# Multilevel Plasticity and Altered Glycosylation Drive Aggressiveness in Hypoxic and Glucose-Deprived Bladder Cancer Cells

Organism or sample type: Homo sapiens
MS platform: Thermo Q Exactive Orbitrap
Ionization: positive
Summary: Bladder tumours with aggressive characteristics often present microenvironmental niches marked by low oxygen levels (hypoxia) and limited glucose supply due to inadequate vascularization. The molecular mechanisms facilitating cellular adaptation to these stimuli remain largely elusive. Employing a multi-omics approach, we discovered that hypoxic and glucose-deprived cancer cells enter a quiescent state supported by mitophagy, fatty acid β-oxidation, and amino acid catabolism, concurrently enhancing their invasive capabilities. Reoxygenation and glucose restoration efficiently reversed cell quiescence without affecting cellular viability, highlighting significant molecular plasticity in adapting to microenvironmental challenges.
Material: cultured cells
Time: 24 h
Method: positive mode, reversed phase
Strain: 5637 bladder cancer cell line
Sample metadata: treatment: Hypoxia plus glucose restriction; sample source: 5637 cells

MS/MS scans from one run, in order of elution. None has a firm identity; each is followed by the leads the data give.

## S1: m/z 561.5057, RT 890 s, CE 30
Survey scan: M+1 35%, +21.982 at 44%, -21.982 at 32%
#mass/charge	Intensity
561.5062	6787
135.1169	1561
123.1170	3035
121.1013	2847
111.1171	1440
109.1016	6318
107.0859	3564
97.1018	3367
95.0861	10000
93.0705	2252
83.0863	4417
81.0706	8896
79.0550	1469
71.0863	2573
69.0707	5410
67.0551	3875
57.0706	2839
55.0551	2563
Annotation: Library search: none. Formula candidates: C37H69OS+ (score 0.34, explains 100%). Fragments with one fitting formula: 135.1169 C10H15+, 123.1170 C9H15+, 121.1013 C9H13+, 111.1171 C8H15+, 109.1016 C8H13+, 107.0859 C8H11+, 97.1018 C7H13+, 95.0861 C7H11+, 93.0705 C7H9+, 83.0863 C6H11+, 81.0706 C6H9+, 79.0550 C6H7+, 71.0863 C5H11+, 69.0707 C5H9+, 67.0551 C5H7+, 57.0706 C4H9+, 55.0551 C4H7+.

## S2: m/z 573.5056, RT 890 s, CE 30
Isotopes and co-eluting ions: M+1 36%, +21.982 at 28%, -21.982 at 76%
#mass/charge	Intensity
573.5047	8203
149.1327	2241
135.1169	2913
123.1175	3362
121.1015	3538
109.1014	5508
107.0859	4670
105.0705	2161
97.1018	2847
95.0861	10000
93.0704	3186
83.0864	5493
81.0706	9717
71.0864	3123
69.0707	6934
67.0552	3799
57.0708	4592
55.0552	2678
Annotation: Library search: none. Formula candidates: C41H65O+ (score 0.29, explains 96%). Fragments with one fitting formula: 149.1327 C11H17+, 135.1169 C10H15+, 123.1175 C9H15+, 121.1015 C9H13+, 109.1014 C8H13+, 107.0859 C8H11+, 105.0705 C8H9+, 97.1018 C7H13+, 95.0861 C7H11+, 93.0704 C7H9+, 83.0864 C6H11+, 81.0706 C6H9+, 71.0864 C5H11+, 69.0707 C5H9+, 67.0552 C5H7+, 57.0708 C4H9+, 55.0552 C4H7+.

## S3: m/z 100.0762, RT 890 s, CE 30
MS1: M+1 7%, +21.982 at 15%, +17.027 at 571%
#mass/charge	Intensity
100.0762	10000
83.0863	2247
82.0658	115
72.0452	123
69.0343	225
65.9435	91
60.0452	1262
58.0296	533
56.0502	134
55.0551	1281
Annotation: Best ion formula, uncertain: C5H10NO+. Confidence 0.88.
Fragment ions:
- 55.0551 = C4H7+ (loss of CH3NO)
- 56.0502 = C3H6N+ (loss of C2H4O)
- 58.0296 = C2H4NO+ (loss of C3H6)
- 60.0452 = C2H6NO+ (loss of C3H4)
- 69.0343 = C4H5O+ (loss of CH5N)
- 72.0452 = C3H6NO+ (loss of C2H4)
- 82.0658 = C5H8N+ (loss of H2O)
- 100.0762 = C5H10NO+ precursor
Possible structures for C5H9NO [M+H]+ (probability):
- alpha-Valerolactam, CCCC1NC1=O, p=0.10
- something else, p=0.90

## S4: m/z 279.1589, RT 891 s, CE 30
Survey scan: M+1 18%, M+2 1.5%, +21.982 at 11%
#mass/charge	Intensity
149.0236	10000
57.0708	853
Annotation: [M+H]+ of C16H22O4; a weak lead is Dibutyl phthalate, CCCCOC(=O)c1ccccc1C(=O)OCCCC or something close to it. Confidence 0.68.
Fragment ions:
- 57.0708 = C4H9+
- 149.0236 = C8H5O3+
Possible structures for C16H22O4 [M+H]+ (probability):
- Dibutyl phthalate, CCCCOC(=O)c1ccccc1C(=O)OCCCC, p=0.68
- Diisobutyl phthalate, CC(C)COC(=O)c1ccccc1C(=O)OCC(C)C, p=0.09
- something else, p=0.23

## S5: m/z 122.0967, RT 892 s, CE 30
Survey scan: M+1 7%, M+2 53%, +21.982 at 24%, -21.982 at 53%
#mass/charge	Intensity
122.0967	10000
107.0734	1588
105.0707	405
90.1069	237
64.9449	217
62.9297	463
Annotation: Likely formula C8H11N ([M+H]+, ion C8H12N+). Confidence 0.78.
Fragment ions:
- 105.0707 = C8H9+ (loss of NH3)
- 107.0734 = C7H9N+•
- 122.0967 = C8H12N+ precursor
Possible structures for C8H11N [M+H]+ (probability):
- 2,5-Xylidine, Cc1ccc(C)c(N)c1, p=0.34
- 3,5-Xylidine, Cc1cc(C)cc(N)c1, p=0.11
- 3,4-Dimethylaniline, Cc1ccc(N)cc1C, p=0.11
- 2,4-Dimethylaniline, Cc1ccc(N)c(C)c1, p=0.09
- something else, p=0.35

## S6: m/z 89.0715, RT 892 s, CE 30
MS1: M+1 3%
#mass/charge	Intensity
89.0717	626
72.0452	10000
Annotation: Likely formula C3H8N2O ([M+H]+, ion C3H9N2O+). Confidence 0.85.
Fragment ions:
- 72.0452 = C3H6NO+ (loss of NH3)
- 89.0717 = C3H9N2O+ precursor
Possible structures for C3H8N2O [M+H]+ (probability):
- 1,1-Dimethylurea, CN(C)C(N)=O, p=0.07
- alaninamide, CC(N)C(N)=O, p=0.04
- beta-alaninamide, NCCC(N)=O, p=0.03
- something else, p=0.86

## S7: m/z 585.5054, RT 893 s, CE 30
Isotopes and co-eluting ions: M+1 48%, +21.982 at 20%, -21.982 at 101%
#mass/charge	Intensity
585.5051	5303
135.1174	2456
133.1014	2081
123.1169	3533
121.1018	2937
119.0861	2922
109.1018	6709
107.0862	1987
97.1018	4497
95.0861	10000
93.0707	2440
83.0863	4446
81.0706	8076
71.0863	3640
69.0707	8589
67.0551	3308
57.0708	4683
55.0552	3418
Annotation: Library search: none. No formula scored well. Fragments with one fitting formula: 135.1174 C10H15+, 133.1014 C10H13+, 123.1169 C9H15+, 121.1018 C9H13+, 119.0861 C9H11+, 109.1018 C8H13+, 107.0862 C8H11+, 97.1018 C7H13+, 95.0861 C7H11+, 93.0707 C7H9+, 83.0863 C6H11+, 81.0706 C6H9+, 71.0863 C5H11+, 69.0707 C5H9+, 67.0551 C5H7+, 57.0708 C4H9+, 55.0552 C4H7+.

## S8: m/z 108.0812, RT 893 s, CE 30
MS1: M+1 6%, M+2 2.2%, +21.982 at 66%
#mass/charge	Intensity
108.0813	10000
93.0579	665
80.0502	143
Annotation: Likely formula C7H9N ([M+H]+, ion C7H10N+). Confidence 0.87.
Fragment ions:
- 80.0502 = C5H6N+ (loss of C2H4)
- 93.0579 = C6H7N+•
- 108.0813 = C7H10N+ precursor
Possible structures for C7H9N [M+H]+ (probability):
- 3-ethylpyridine, CCc1cccnc1, p=0.37
- N-Methylaniline, CNc1ccccc1, p=0.06
- 4-Methylaniline, Cc1ccc(N)cc1, p=0.05
- something else, p=0.52

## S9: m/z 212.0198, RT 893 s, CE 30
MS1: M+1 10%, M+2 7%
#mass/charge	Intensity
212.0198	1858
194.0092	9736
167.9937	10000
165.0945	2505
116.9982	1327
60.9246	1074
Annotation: Likely formula C9H9NOS2 ([M+H]+, ion C9H10NOS2+). Confidence 0.76.
Fragment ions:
- 167.9937 = C7H6NS2+ (loss of C2H4O)
- 194.0092 = C9H8NS2+ (loss of H2O)
- 212.0198 = C9H10NOS2+ precursor
Possible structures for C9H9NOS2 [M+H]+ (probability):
- 2-(1,3-benzothiazol-2-ylsulfanyl)ethanol, OCCSc1nc2ccccc2s1, p=0.10
- something else, p=0.90

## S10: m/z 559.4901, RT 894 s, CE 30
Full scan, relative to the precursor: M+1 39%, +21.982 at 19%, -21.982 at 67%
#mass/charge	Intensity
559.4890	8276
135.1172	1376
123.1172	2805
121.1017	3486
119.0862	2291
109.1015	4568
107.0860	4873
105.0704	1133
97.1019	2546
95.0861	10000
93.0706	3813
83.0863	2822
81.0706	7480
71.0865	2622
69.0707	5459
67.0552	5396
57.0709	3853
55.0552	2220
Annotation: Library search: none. No formula scored well. Fragments with one fitting formula: 135.1172 C10H15+, 123.1172 C9H15+, 121.1017 C9H13+, 119.0862 C9H11+, 109.1015 C8H13+, 107.0860 C8H11+, 105.0704 C8H9+, 97.1019 C7H13+, 95.0861 C7H11+, 93.0706 C7H9+, 83.0863 C6H11+, 81.0706 C6H9+, 71.0865 C5H11+, 69.0707 C5H9+, 67.0552 C5H7+.

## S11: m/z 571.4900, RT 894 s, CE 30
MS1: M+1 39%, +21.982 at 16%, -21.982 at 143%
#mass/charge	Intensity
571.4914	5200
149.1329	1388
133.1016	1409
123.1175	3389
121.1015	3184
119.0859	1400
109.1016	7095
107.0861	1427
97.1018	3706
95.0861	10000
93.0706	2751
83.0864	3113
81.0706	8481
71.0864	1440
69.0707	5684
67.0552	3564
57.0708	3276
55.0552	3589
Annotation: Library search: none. No formula scored well. Fragments with one fitting formula: 149.1329 C11H17+, 133.1016 C10H13+, 123.1175 C9H15+, 121.1015 C9H13+, 119.0859 C9H11+, 109.1016 C8H13+, 107.0861 C8H11+, 97.1018 C7H13+, 95.0861 C7H11+, 93.0706 C7H9+, 83.0864 C6H11+, 81.0706 C6H9+, 71.0864 C5H11+, 69.0707 C5H9+, 67.0552 C5H7+, 57.0708 C4H9+, 55.0552 C4H7+.

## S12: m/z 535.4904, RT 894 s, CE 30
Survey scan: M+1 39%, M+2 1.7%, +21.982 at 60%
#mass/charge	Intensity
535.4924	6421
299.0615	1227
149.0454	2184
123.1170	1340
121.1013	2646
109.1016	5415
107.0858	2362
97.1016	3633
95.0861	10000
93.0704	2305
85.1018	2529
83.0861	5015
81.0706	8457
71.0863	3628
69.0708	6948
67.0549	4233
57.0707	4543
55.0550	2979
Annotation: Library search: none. Formula candidates: C35H67OS+ (score 0.74, explains 90%). If C35H67OS+: fragments: 123.1170 C9H15+, 121.1013 C9H13+, 109.1016 C8H13+, 107.0858 C8H11+, 97.1016 C7H13+, 95.0861 C7H11+, 93.0704 C7H9+, 85.1018 C6H13+, 83.0861 C6H11+, 81.0706 C6H9+, 71.0863 C5H11+, 69.0708 C5H9+, 67.0549 C5H7+, 57.0707 C4H9+, 55.0550 C4H7+.

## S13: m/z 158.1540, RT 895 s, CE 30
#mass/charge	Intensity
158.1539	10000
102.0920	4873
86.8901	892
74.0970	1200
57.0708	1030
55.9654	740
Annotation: Likely formula C9H19NO ([M+H]+, ion C9H20NO+). Confidence 0.86. The spectrum may be mixed.
Fragment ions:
- 57.0708 = C4H9+
- 74.0970 = C4H12N+ (loss of C5H8O)
- 102.0920 = C5H12NO+ (loss of C4H8)
- 158.1539 = C9H20NO+ precursor
Possible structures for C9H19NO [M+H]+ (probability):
- N,N-dibutylformamide, CCCCN(C=O)CCCC, p=0.14
- something else, p=0.86

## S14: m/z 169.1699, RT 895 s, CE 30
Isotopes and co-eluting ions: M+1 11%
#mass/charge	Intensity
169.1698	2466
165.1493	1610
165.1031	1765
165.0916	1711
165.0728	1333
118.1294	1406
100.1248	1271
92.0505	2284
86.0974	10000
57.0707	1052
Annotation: Likely formula C10H20N2 ([M+H]+, ion C10H21N2+). Confidence 0.78.
Fragment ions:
- 57.0707 = C4H9+
- 86.0974 = C5H12N+ (loss of C5H9N)
- 169.1698 = C10H21N2+ precursor

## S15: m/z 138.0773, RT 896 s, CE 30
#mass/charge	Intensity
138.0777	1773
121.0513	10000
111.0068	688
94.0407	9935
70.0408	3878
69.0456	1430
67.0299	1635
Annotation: Likely formula C5H7N5 ([M+H]+, ion C5H8N5+). Confidence 0.73. The spectrum may be mixed.
Fragment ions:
- 67.0299 = C3H3N2+ (loss of C2H5N3)
- 69.0456 = C3H5N2+ (loss of C2H3N3)
- 94.0407 = C4H4N3+ (loss of CH4N2)
- 121.0513 = C5H5N4+ (loss of NH3)
- 138.0777 = C5H8N5+ precursor

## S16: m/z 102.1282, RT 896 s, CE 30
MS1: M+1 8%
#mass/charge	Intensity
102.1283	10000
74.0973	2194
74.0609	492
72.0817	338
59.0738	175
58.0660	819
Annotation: [M+H]+ of C6H15N, probably Triethylamine, CCN(CC)CC. Confidence 0.76.
Fragment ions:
- 58.0660 = C3H8N+ (loss of C3H8)
- 72.0817 = C4H10N+ (loss of C2H6)
- 74.0973 = C4H12N+ (loss of C2H4)
- 102.1283 = C6H16N+ precursor
Possible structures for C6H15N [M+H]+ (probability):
- Triethylamine, CCN(CC)CC, p=0.76
- something else, p=0.24

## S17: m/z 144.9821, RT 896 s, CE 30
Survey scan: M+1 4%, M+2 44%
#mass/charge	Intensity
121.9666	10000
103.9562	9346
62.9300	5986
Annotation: Reads as inorganic or metal-containing ion. Confidence 0.80.

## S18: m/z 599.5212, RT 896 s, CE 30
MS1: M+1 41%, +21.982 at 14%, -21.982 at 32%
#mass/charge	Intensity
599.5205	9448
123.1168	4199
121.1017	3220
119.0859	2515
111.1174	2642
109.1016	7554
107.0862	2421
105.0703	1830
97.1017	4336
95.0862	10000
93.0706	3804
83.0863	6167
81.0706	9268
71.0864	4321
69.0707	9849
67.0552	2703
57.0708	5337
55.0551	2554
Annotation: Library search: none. Formula candidates: C43H67O+ (score 0.10, explains 100%). Fragments with one fitting formula: 123.1168 C9H15+, 121.1017 C9H13+, 119.0859 C9H11+, 111.1174 C8H15+, 109.1016 C8H13+, 107.0862 C8H11+, 105.0703 C8H9+, 97.1017 C7H13+, 95.0862 C7H11+, 93.0706 C7H9+, 83.0863 C6H11+, 81.0706 C6H9+, 71.0864 C5H11+, 69.0707 C5H9+, 67.0552 C5H7+, 57.0708 C4H9+, 55.0551 C4H7+.

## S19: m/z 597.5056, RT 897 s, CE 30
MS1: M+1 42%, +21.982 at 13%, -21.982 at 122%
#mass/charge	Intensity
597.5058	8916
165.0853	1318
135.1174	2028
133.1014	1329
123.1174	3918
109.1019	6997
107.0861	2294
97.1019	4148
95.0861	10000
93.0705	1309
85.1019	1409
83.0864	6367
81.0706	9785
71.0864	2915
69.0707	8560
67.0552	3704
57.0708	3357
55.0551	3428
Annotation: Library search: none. No formula scored well. Fragments with one fitting formula: 135.1174 C10H15+, 133.1014 C10H13+, 123.1174 C9H15+, 109.1019 C8H13+, 107.0861 C8H11+, 97.1019 C7H13+, 95.0861 C7H11+, 93.0705 C7H9+, 85.1019 C6H13+, 83.0864 C6H11+, 81.0706 C6H9+, 71.0864 C5H11+, 69.0707 C5H9+, 67.0552 C5H7+, 57.0708 C4H9+, 55.0551 C4H7+.

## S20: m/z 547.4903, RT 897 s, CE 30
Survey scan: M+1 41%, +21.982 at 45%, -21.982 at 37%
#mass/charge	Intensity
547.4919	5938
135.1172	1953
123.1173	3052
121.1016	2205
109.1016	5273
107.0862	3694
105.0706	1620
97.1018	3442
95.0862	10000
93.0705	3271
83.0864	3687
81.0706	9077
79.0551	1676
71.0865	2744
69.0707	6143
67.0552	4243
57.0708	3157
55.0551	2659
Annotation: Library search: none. Formula candidates: C36H67OS+ (score 0.11, explains 97%). Fragments with one fitting formula: 135.1172 C10H15+, 123.1173 C9H15+, 121.1016 C9H13+, 109.1016 C8H13+, 107.0862 C8H11+, 105.0706 C8H9+, 97.1018 C7H13+, 95.0862 C7H11+, 93.0705 C7H9+, 83.0864 C6H11+, 81.0706 C6H9+, 79.0551 C6H7+, 71.0865 C5H11+, 69.0707 C5H9+, 67.0552 C5H7+, 57.0708 C4H9+, 55.0551 C4H7+.

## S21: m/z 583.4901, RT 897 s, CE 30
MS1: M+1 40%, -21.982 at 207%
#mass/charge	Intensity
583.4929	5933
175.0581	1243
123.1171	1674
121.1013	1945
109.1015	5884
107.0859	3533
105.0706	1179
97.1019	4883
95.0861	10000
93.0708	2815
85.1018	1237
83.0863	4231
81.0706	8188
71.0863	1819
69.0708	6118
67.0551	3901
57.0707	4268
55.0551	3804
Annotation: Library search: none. No formula scored well. Fragments with one fitting formula: 123.1171 C9H15+, 121.1013 C9H13+, 109.1015 C8H13+, 107.0859 C8H11+, 105.0706 C8H9+, 97.1019 C7H13+, 95.0861 C7H11+, 93.0708 C7H9+, 85.1018 C6H13+, 83.0863 C6H11+, 81.0706 C6H9+, 71.0863 C5H11+, 69.0708 C5H9+, 67.0551 C5H7+, 57.0707 C4H9+, 55.0551 C4H7+.

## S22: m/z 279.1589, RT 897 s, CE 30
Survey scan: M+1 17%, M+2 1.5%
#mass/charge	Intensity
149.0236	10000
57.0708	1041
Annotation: [M+H]+ of C16H22O4; a weak lead is Dibutyl phthalate, CCCCOC(=O)c1ccccc1C(=O)OCCCC or something close to it. Confidence 0.55.
Fragment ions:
- 57.0708 = C4H9+
- 149.0236 = C8H5O3+
Possible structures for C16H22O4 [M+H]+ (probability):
- Dibutyl phthalate, CCCCOC(=O)c1ccccc1C(=O)OCCCC, p=0.55
- Diisobutyl phthalate, CC(C)COC(=O)c1ccccc1C(=O)OCC(C)C, p=0.11
- something else, p=0.34

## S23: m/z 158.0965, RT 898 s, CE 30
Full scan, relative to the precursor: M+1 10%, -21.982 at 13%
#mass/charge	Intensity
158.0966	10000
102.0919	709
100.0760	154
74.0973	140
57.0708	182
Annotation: Best ion formula, uncertain: C11H12N+. This scan alone may not settle the call.

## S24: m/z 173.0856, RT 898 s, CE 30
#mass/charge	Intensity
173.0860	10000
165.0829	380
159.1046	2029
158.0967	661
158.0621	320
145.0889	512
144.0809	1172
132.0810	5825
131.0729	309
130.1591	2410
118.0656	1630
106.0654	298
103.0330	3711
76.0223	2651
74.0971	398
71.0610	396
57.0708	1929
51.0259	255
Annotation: Best ion formula, uncertain: C6H13N4S+. The spectrum may be mixed.

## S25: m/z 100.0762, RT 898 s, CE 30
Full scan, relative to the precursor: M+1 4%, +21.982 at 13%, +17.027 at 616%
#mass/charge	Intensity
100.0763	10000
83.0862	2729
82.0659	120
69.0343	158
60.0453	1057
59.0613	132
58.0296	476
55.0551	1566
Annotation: Best ion formula, uncertain: C5H10NO+. Confidence 0.88.
Fragment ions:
- 55.0551 = C4H7+ (loss of CH3NO)
- 58.0296 = C2H4NO+ (loss of C3H6)
- 60.0453 = C2H6NO+ (loss of C3H4)
- 69.0343 = C4H5O+ (loss of CH5N)
- 82.0659 = C5H8N+ (loss of H2O)
- 100.0763 = C5H10NO+ precursor
Possible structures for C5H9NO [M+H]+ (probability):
- alpha-Valerolactam, CCCC1NC1=O, p=0.10
- something else, p=0.90
